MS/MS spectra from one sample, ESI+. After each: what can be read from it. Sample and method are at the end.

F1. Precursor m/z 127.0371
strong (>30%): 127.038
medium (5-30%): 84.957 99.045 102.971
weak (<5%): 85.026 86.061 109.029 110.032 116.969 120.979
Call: Likely inorganic or metal-containing ion. Estimated probability 0.80. Observed at 0.7 min.

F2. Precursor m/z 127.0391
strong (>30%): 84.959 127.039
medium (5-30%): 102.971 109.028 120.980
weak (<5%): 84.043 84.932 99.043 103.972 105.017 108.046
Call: Likely inorganic or metal-containing ion. Estimated probability 0.80. Observed at 0.7 min.

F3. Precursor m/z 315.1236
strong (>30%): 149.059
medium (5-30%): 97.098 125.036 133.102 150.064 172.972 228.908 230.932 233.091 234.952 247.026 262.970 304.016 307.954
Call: Ion formula probably C18H19O5+. Estimated probability 0.60. Observed at 0.8 min.
Peak formulas, by exact mass: 133.102 C10H13+ | 149.059 C9H9O2+

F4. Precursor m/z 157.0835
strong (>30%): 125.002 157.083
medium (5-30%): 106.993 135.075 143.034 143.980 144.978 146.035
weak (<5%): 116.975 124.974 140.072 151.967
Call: Ion formula probably C6H14NaO3+. The call may need more than this one scan. Observed at 0.9 min.

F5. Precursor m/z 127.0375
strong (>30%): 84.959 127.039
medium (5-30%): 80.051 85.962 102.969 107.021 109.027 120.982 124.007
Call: Likely inorganic or metal-containing ion. Estimated probability 0.80. Observed at 1.2 min.

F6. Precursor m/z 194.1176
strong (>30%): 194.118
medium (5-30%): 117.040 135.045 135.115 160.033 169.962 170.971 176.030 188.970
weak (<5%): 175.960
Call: Ion formula probably C11H16NO2+. Observed at 1.3 min.

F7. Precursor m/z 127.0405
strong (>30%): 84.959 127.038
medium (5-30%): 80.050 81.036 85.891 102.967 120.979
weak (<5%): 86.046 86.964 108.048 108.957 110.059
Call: Likely inorganic or metal-containing ion. Estimated probability 0.80. Observed at 1.7 min.

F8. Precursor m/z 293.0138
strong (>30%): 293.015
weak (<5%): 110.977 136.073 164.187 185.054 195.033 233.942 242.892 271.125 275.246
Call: Ion formula probably C9H10N4NaO2S2+. A better scan would help confirm this. Observed at 2.2 min.

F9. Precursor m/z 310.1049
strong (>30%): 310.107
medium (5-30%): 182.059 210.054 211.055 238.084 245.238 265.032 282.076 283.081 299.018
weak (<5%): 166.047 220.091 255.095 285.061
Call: Ion formula probably C18H16NO4+. A better scan would help confirm this. Observed at 2.4 min.

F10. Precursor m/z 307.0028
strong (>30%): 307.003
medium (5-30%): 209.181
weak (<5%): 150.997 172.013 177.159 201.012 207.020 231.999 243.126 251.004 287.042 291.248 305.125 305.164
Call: Ion formula C10H9ClN4NaO2S+; adduct and structure open. This ion alone may not settle the call. Observed at 2.5 min.

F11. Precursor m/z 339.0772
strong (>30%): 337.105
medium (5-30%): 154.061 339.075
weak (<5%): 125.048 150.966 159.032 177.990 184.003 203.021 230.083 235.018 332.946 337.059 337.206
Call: Ion C13H15N4O5S+, likely [M+H]+ of C13H14N4O5S; structure open. Some main peaks are unassigned, so the spectrum may be mixed. Observed at 3.2 min.

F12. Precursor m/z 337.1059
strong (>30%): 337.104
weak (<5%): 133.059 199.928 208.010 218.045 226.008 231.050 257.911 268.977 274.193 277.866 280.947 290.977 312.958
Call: Ion formula C18H18NaO5+; adduct and structure open. This ion alone may not settle the call. Observed at 3.4 min.

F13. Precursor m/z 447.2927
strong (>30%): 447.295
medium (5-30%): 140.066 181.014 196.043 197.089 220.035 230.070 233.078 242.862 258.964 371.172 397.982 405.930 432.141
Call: Ion formula probably C21H44NaO8+. This ion alone may not settle the call. Observed at 3.9 min.

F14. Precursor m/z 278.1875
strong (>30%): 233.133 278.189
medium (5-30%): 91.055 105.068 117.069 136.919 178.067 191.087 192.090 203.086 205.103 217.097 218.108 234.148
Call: Small ions: 91.055 C7H7+. Commonly read as 91.055 (benzyl or tropylium), though other structures fit. No formula scored well. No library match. Observed at 4.0 min.

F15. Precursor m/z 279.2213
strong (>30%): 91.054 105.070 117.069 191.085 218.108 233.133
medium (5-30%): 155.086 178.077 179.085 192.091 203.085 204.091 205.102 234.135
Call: No formula scored well. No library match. Observed at 4.1 min.

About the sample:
MS platform: impact
Method: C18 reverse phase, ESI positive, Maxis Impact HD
Run type: standard
Project: Malawi Legume Study
